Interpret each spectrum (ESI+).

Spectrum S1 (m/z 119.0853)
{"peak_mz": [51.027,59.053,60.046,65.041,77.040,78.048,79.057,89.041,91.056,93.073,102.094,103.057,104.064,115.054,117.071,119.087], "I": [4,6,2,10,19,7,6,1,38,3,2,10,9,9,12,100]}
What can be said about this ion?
Ion formula C9H11+; adduct and structure open. May be an in-source fragment. RT 0.7 min.

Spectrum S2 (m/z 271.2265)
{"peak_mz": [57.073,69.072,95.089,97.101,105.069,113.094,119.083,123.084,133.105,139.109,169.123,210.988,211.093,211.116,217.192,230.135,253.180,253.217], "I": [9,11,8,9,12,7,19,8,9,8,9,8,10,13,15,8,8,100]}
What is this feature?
C16H31O3+; most likely C16H30O3 as [M+H]+. No structure assigned. Estimated probability 0.77. RT 0.7 min.
Fragment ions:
  m/z 97.101 C7H13+
  m/z 105.069 C8H9+
  m/z 169.123 C10H17O2+
  m/z 253.217 C16H29O2+ loss of H2O

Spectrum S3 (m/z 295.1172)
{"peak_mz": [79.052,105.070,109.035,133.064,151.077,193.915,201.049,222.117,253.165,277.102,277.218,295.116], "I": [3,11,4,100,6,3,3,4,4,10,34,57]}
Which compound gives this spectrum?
Best ion formula, uncertain: C15H19O6+. A better scan would help confirm this. Estimated probability 0.78. RT 0.7 min.
Fragment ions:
  m/z 105.070 C8H9+
  m/z 133.064 C9H9O+
  m/z 295.116 C15H19O6+ precursor

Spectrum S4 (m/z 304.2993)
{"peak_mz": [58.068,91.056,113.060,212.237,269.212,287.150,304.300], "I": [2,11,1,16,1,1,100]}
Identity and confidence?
Ion formula C21H38N+; adduct and structure open. Class: Benzene and substituted derivatives. A better scan would help confirm this. Estimated probability 0.98. RT 0.8 min.
Fragment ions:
  m/z 212.237 C14H30N+ loss of C7H8
  m/z 304.300 C21H38N+ precursor

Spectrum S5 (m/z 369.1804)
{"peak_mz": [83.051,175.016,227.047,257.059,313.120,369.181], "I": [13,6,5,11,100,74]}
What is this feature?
Best ion formula, uncertain: C21H25N2O4+. A better scan would help confirm this. Estimated probability 0.71. RT 0.8 min.
Fragment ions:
  m/z 313.120 C17H17N2O4+ loss of C4H8
  m/z 369.181 C21H25N2O4+ precursor

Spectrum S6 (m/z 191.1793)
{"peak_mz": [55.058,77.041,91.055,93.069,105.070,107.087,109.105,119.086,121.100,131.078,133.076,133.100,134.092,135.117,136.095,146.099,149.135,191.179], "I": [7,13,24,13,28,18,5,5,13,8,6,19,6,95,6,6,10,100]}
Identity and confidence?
Ion formula C14H23+; adduct and structure open. A better scan would help confirm this. Estimated probability 0.97. RT 0.8 min.
Fragment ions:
  m/z 93.069 C7H9+ loss of C7H14
  m/z 105.070 C8H9+ loss of C6H14
  m/z 107.087 C8H11+ loss of C6H12
  m/z 119.086 C9H11+ loss of C5H12
  m/z 135.117 C10H15+ loss of C4H8
  m/z 191.179 C14H23+ precursor

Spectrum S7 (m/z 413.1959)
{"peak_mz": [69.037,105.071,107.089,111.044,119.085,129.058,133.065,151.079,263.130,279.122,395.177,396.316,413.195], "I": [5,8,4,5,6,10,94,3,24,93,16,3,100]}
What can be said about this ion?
C24H29O6+; most likely C24H28O6 as [M+H]+. No structure assigned. Estimated probability 0.89. RT 0.8 min.
Fragment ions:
  m/z 111.044 C6H7O2+
  m/z 119.085 C9H11+
  m/z 133.065 C9H9O+
  m/z 279.122 C15H19O5+
  m/z 413.195 C24H29O6+ precursor

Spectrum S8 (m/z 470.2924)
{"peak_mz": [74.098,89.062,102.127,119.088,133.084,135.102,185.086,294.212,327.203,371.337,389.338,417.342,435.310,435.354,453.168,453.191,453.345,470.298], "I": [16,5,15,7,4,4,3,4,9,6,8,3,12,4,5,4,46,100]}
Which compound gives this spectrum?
Low-mass fragments fit 135.102 C6H15O3+, 102.127 C6H16N+. RT 0.8 min.

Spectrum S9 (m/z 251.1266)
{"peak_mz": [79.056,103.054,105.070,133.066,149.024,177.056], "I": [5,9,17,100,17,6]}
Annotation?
Neutral losses: C6H10O4 to 105.070. Low-mass fragments fit 105.070 C8H9+, 103.054 C8H7+. RT 0.9 min.

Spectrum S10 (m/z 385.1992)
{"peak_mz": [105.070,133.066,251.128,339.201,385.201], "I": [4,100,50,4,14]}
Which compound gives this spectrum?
C23H29O5+; most likely C23H28O5 as [M+H]+. No structure assigned. Estimated probability 0.86. RT 0.9 min.
Fragment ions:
  m/z 133.066 C9H9O+
  m/z 251.128 C14H19O4+
  m/z 385.201 C23H29O5+ precursor

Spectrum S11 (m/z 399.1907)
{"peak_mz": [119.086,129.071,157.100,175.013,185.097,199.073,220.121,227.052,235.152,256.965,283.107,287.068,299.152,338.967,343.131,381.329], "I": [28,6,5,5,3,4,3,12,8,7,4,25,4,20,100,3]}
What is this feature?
Low-mass fragments fit 129.071 C10H9+, 119.086 C9H11+. RT 0.9 min.

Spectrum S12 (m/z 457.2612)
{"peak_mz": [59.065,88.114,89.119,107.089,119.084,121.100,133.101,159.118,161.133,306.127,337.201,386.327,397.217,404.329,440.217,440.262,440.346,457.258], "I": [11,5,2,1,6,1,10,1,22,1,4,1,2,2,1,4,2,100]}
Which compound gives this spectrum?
Low-mass fragments fit 161.133 C12H17+, 133.101 C10H13+. RT 0.9 min.

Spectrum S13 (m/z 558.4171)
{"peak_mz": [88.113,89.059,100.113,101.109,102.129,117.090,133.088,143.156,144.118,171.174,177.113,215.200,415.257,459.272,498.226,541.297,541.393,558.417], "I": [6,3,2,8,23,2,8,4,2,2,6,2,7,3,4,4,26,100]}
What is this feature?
Neutral losses: NH3 to 541.393. Low-mass fragments fit 100.113 C6H14N+, 88.113 C5H14N+. RT 0.9 min.

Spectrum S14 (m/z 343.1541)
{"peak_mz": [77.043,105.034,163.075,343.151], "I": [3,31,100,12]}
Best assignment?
[M+H]+ of C20H22O5; best candidate, uncertain: Di(propylene glycol) dibenzoate, CC(COCC(C)OC(=O)c1ccccc1)OC(=O)c1ccccc1. Class: Benzene and substituted derivatives. Estimated probability 0.69. RT 0.9 min.
Fragment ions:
  m/z 105.034 C7H5O+
  m/z 163.075 C10H11O2+
  m/z 343.151 C20H23O5+ precursor
Candidates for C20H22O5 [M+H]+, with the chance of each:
  Di(propylene glycol) dibenzoate, CC(COCC(C)OC(=O)c1ccccc1)OC(=O)c1ccccc1 0.69
  2-(2-benzoyloxypropoxy)propyl benzoate, CC(COC(=O)c1ccccc1)OCC(C)OC(=O)c1ccccc1 0.09
  3-(3-benzoyloxypropoxy)propyl benzoate, O=C(OCCCOCCCOC(=O)c1ccccc1)c1ccccc1 0.08
  2-(1-benzoyloxypropan-2-yloxy)propyl benzoate, CC(COC(=O)c1ccccc1)OC(C)COC(=O)c1ccccc1 0.08
  something else 0.06

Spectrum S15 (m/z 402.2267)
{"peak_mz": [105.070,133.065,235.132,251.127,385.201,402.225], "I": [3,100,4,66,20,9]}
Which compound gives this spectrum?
Best ion formula, uncertain: C23H32NO5+. Estimated probability 0.67. RT 0.9 min.
Fragment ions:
  m/z 133.065 C9H9O+
  m/z 235.132 C14H19O3+
  m/z 251.127 C14H19O4+
  m/z 385.201 C23H29O5+ loss of NH3
  m/z 402.225 C23H32NO5+ precursor

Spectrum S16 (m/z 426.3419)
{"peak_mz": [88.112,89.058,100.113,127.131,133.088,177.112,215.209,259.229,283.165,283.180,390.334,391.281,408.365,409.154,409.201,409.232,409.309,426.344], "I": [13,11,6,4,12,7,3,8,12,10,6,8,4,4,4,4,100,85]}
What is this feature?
Best ion formula, uncertain: C21H48NO7+. A better scan would help confirm this. RT 0.9 min.

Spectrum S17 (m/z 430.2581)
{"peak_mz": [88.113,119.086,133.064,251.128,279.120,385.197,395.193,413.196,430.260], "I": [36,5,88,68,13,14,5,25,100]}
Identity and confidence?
Low-mass fragments fit 119.086 C9H11+, 88.113 C5H14N+. RT 0.9 min.

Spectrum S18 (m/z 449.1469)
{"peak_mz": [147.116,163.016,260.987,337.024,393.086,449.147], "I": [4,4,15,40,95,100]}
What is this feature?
Best ion formula, uncertain: C19H31O8P2+. A better scan would help confirm this. Estimated probability 0.65. RT 0.9 min.
Fragment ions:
  m/z 147.116 C11H15+
  m/z 337.024 C11H15O8P2+
  m/z 393.086 C15H23O8P2+ loss of C4H8
  m/z 449.147 C19H31O8P2+ precursor
Candidates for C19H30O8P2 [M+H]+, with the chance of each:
  CC(C)(C)c1ccc(OP2(=O)OCC3(COP(=O)(O)OC3)CO2)c(C(C)(C)C)c1 0.32
  something else 0.68

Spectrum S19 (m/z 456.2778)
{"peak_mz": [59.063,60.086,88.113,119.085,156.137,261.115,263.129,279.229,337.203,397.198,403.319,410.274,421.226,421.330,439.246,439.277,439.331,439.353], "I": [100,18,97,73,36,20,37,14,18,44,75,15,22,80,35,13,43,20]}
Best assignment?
Neutral losses: CH2O2 to 410.274. Low-mass fragments fit 119.085 C9H11+, 88.113 C5H14N+. RT 0.9 min.

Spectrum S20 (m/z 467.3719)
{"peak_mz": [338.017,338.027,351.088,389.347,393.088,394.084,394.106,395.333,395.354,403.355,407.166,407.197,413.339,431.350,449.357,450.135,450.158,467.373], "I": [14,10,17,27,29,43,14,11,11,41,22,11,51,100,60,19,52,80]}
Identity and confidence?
Best ion formula, uncertain: C28H51O5+. A better scan would help confirm this. RT 0.9 min.

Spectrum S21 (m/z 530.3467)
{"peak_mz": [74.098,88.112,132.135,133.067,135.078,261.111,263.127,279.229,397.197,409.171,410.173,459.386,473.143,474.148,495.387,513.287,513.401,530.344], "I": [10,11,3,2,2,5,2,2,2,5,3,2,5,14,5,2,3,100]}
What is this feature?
Low-mass fragments fit 88.112 C5H14N+. RT 0.9 min.

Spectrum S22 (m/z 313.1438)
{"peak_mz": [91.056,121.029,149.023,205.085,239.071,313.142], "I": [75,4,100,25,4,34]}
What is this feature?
[M+H]+ of C19H20O4; probably Benzyl butyl phthalate, CCCCOC(=O)c1ccccc1C(=O)OCc1ccccc1 or a near isomer. Class: Benzene and substituted derivatives. Estimated probability 0.81. RT 1.0 min.
Fragment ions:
  m/z 149.023 C8H5O3+
  m/z 205.085 C12H13O3+
  m/z 239.071 C15H11O3+ loss of C4H10O
  m/z 313.142 C19H21O4+ precursor
Candidates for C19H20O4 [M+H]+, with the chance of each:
  Benzyl butyl phthalate, CCCCOC(=O)c1ccccc1C(=O)OCc1ccccc1 0.45
  something else 0.55

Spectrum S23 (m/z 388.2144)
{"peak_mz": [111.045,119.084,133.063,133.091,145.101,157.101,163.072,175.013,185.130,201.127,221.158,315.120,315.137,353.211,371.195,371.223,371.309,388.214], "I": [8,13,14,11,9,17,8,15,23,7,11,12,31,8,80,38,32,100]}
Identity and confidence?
Low-mass fragments fit 157.101 C12H13+, 145.101 C11H13+. RT 1.0 min.

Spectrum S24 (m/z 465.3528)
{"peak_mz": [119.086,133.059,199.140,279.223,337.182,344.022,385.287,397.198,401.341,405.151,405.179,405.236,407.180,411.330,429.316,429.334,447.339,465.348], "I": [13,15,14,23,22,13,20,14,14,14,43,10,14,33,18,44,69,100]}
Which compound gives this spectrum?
Neutral losses: 2 H2O to 429.334. Low-mass fragments fit 119.086 C9H11+. RT 1.0 min.

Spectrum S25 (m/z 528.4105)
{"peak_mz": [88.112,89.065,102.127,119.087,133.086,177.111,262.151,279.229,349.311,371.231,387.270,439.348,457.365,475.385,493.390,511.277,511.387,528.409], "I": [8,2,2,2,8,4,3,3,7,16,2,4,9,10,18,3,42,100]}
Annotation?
Best ion formula, uncertain: C26H58NO9+. Estimated probability 0.83. RT 1.0 min.
Fragment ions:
  m/z 133.086 C6H13O3+
  m/z 349.311 C23H41O2+
  m/z 511.387 C26H55O9+ loss of NH3
  m/z 528.409 C26H58NO9+ precursor

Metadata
Organism or sample type: Homo sapiens
Study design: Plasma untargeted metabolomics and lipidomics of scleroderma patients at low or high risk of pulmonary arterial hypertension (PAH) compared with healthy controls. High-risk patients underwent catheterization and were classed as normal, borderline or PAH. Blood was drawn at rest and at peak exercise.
This injection: clinical group: scleroderma, high risk, borderline pulmonary pressures; material: plasma; treatment: peak exercise; method: reversed-phase LC-MS, positive mode, QTOF
Dataset: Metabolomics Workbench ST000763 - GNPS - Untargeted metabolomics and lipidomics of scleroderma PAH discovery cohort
